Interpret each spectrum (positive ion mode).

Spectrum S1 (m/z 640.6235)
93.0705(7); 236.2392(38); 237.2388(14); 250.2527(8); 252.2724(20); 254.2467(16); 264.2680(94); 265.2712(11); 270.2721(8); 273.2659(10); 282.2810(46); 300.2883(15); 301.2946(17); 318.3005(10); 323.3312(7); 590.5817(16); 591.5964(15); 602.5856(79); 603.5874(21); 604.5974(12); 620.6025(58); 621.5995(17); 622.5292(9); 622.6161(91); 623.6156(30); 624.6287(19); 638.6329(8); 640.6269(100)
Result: Ion formula probably C40H82NO4+. Retention 9.5 min.

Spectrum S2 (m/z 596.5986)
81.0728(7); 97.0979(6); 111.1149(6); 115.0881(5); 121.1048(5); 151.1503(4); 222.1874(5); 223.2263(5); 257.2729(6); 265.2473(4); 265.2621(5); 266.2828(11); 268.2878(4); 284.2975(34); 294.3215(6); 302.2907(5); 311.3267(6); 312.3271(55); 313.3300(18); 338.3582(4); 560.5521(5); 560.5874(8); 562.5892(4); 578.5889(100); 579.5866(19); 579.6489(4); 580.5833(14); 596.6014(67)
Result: A weak lead: Cer 38:0;O2, C38H77NO3, [M+H]+. A better scan would help confirm this. (p = 0.69). Retention 9.6 min.
Assigned peaks: m/z 312.3271 C20H42NO+; m/z 578.5889 C38H76NO2+; m/z 596.6014 C38H78NO3+ (precursor)

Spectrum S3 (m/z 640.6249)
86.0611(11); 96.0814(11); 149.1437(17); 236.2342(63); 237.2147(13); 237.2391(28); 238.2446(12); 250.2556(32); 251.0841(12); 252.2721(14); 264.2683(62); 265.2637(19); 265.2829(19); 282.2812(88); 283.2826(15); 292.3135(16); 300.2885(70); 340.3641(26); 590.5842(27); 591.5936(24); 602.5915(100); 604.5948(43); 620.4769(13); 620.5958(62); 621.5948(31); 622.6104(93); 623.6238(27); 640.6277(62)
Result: Ion formula probably C40H82NO4+. Retention 9.6 min.

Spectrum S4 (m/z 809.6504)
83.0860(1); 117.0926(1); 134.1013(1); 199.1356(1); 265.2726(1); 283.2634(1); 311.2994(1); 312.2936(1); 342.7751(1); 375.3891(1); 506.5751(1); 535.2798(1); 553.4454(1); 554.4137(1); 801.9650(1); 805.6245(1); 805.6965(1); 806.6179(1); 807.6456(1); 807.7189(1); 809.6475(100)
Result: Ion formula probably C46H90NaO9+. This ion alone may not settle the call. Retention 9.6 min.

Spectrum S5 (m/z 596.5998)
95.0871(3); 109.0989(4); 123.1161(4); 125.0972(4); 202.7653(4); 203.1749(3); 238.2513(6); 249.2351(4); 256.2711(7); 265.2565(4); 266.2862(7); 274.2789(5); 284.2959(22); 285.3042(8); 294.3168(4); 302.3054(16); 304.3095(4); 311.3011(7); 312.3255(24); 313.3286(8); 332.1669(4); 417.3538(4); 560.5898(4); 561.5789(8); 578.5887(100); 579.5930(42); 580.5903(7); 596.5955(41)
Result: A weak lead: Cer 38:0;O2, C38H77NO3, [M+H]+. A better scan would help confirm this. (p = 0.69). Retention 9.6 min.
Assigned peaks: m/z 125.0972 C8H13O+; m/z 266.2862 C18H36N+; m/z 284.2959 C18H38NO+; m/z 294.3168 C20H40N+; m/z 302.3054 C18H40NO2+; m/z 578.5887 C38H76NO2+; m/z 596.5955 C38H78NO3+ (precursor)

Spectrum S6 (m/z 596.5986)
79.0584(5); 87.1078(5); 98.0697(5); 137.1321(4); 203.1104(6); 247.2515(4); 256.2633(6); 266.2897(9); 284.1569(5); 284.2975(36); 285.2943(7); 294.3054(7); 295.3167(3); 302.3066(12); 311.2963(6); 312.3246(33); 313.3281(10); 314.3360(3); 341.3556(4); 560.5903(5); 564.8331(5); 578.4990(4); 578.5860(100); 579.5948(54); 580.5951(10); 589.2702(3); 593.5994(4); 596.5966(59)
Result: Composition C38H78NO3+; not identified further. A better scan would help confirm this. Retention 9.6 min.

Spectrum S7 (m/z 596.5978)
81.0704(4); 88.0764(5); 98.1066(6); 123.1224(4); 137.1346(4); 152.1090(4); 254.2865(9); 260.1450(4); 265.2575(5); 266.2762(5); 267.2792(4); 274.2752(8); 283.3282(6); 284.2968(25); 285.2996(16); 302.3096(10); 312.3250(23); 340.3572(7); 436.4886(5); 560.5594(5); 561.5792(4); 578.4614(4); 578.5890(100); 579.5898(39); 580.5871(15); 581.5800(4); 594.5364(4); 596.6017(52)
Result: Probably Cer 38:0;O2, C38H77NO3, as [M+H]+. (p = 0.75). Retention 9.6 min.
Assigned peaks: m/z 81.0704 C6H9+; m/z 88.0764 C4H10NO+; m/z 274.2752 C16H36NO2+; m/z 284.2968 C18H38NO+; m/z 340.3572 C22H46NO+; m/z 436.4886 C30H62N+; m/z 578.5890 C38H76NO2+; m/z 596.6017 C38H78NO3+ (precursor)

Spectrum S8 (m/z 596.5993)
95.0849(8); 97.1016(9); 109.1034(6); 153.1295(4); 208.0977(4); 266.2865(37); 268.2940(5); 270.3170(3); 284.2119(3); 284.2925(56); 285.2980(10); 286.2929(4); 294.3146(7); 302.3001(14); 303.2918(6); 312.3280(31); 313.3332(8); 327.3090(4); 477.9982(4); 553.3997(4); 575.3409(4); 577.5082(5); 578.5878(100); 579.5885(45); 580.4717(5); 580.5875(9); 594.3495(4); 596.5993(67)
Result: Composition C38H78NO3+; not identified further. A better scan would help confirm this. Retention 9.6 min.

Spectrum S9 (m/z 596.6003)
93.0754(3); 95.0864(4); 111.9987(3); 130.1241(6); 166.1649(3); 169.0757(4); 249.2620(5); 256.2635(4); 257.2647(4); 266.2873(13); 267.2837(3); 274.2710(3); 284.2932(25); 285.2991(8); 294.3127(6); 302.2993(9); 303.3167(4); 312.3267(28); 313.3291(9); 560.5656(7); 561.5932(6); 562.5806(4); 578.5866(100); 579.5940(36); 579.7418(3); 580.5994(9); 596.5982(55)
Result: A weak lead: Cer 38:0;O2, C38H77NO3, [M+H]+. A better scan would help confirm this. (p = 0.69). Retention 9.6 min.
Assigned peaks: m/z 95.0864 C7H11+; m/z 130.1241 C7H16NO+; m/z 256.2635 C16H34NO+; m/z 312.3267 C20H42NO+; m/z 578.5866 C38H76NO2+; m/z 596.5982 C38H78NO3+ (precursor)

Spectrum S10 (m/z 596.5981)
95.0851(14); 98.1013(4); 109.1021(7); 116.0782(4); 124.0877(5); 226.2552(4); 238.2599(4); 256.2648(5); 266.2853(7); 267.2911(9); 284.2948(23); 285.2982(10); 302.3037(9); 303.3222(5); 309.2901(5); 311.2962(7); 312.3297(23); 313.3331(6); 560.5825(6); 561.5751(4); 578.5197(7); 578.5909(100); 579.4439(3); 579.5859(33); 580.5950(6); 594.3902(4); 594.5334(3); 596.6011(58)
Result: A weak lead: Cer 38:0;O2, C38H77NO3, [M+H]+. A better scan would help confirm this. (p = 0.69). Retention 9.6 min.
Assigned peaks: m/z 95.0851 C7H11+; m/z 109.1021 C8H13+; m/z 256.2648 C16H34NO+; m/z 266.2853 C18H36N+; m/z 284.2948 C18H38NO+; m/z 311.2962 C20H39O2+; m/z 578.5909 C38H76NO2+; m/z 596.6011 C38H78NO3+ (precursor)

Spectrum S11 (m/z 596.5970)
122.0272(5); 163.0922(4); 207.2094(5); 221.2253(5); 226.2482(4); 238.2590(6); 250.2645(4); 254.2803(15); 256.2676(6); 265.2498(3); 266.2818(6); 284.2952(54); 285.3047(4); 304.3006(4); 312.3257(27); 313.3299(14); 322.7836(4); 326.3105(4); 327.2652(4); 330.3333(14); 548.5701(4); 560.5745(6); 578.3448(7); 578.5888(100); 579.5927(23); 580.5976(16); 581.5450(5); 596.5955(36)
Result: A weak lead: Cer 38:0;O2, C38H77NO3, [M+H]+. A better scan would help confirm this. (p = 0.69). Retention 9.7 min.
Assigned peaks: m/z 284.2952 C18H38NO+; m/z 578.5888 C38H76NO2+; m/z 596.5955 C38H78NO3+ (precursor)

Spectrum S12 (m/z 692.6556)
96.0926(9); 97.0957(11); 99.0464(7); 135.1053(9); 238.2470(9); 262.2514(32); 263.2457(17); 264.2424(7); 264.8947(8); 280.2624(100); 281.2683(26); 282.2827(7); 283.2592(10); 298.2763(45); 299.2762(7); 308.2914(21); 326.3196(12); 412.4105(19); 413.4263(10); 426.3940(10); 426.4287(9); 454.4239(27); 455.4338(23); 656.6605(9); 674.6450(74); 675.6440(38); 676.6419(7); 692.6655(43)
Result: Composition C44H86NO4+; not identified further. Retention 9.9 min.

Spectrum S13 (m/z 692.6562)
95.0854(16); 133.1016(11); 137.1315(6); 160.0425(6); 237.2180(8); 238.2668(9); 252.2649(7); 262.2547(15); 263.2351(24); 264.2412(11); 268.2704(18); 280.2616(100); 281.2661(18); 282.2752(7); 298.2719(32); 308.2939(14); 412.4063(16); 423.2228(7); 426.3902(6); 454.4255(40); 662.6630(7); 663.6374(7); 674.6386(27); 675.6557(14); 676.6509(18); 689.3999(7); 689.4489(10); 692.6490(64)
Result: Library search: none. Formula: undetermined. By mass alone: 133.1016 C10H13+, 95.0854 C7H11+. Retention 9.9 min.

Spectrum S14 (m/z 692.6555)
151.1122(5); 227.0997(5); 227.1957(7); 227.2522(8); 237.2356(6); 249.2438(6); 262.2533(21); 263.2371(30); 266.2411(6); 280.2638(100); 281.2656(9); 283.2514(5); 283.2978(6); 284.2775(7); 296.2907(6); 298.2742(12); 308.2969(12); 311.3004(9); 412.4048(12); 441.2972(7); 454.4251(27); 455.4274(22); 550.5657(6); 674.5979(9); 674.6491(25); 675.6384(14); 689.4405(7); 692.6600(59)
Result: A weak lead: Cer 44:2;O3, C44H85NO4, [M+H]+. (p = 0.58). Retention 10.0 min.
Assigned peaks: m/z 151.1122 C10H15O+; m/z 262.2533 C18H32N+; m/z 263.2371 C18H31O+; m/z 280.2638 C18H34NO+; m/z 298.2742 C18H36NO2+; m/z 308.2969 C20H38NO+; m/z 454.4251 C28H56NO3+; m/z 674.6491 C44H84NO3+; m/z 692.6600 C44H86NO4+ (precursor)

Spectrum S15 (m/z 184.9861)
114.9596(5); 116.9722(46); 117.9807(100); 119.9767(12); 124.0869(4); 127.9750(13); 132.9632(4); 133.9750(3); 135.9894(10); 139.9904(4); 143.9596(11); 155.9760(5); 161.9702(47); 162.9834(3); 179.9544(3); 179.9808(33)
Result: Likely inorganic or metal-containing ion. (p = 0.80). Retention 10.2 min.

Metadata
Source: Homo sapiens
Instrument: maXis
Material: feces (swab extract)
Extract: 90% ethanol
Data set: AMG 500 09202016
Tags: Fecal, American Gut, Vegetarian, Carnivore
